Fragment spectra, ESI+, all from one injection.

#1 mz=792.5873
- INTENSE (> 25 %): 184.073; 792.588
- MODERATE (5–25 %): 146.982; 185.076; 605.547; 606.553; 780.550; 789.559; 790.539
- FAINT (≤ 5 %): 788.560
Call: Tentatively the lipid PC O-38:6 (C46H82NO7P, [M+H]+). A better scan would help confirm this. tR 17.0 min.

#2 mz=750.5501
- INTENSE (> 25 %): 184.072; 748.582
- MODERATE (5–25 %): 125.000; 146.981; 164.008; 185.077; 605.542; 606.554 [C35H77NO4P+]; 611.528; 747.568
Call: Tentatively palmitoyl monothiophosphatidylcholine, CCCCCCCCCCCCCCCC(=O)OCC(COP(=O)([O-])OCC[N+](C)(C)C)SC(=O)CCCCCCCCCCCCCCC or a related isomer (C40H80NO7PS, [M+H]+). Class: Glycerophospholipids. tR 17.0 min.
Chance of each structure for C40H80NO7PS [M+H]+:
  palmitoyl monothiophosphatidylcholine, CCCCCCCCCCCCCCCC(=O)OCC(COP(=O)([O-])OCC[N+](C)(C)C)SC(=O)CCCCCCCCCCCCCCC (0.11)
  not listed (0.89)

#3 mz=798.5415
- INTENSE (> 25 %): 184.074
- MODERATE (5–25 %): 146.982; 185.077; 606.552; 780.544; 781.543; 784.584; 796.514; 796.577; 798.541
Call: Probably PC 34:1, C42H82NO8P, as [M+K]+. This ion alone may not settle the call. tR 17.0 min.

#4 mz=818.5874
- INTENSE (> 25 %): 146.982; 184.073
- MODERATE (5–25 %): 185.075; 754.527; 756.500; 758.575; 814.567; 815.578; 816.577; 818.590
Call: Probably PC 36:2;O2, C44H84NO10P, as [M+H]+. A better scan would help confirm this. tR 17.0 min.

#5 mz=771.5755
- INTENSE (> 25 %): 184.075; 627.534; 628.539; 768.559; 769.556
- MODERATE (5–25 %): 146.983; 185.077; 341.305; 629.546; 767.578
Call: Ion formula probably C43H81NO8P+. tR 17.0 min.

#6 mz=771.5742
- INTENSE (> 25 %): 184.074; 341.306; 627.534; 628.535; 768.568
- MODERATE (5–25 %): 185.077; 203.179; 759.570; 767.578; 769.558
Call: Ion formula probably C43H81NO8P+. tR 17.2 min.

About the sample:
Organism or sample type: Homo sapiens
MS platform: maXis
Extract: ethyl acetate:methanol:water 2:2:1
Clinical group: cystic fibrosis
Material: lung tissue
Dataset: Cystic Fibrosis Human lung tissue
Repository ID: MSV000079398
